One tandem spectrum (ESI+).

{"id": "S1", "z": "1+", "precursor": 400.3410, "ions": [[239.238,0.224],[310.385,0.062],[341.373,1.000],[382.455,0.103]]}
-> Ion formula probably C23H46NO4+. This scan alone may not settle the call. Much of the strong signal is not assigned to this ion. It comes off at 691 s.

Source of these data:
Sample origin: Homo sapiens
Mass spectrometer: LTQ Orbitrap Velos (Thermo Scientific)
Preparation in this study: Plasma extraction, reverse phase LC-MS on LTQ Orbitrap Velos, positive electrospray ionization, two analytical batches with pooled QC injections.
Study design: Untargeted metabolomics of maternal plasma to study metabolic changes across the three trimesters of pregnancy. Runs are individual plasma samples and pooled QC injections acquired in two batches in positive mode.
Material: maternal plasma
Study: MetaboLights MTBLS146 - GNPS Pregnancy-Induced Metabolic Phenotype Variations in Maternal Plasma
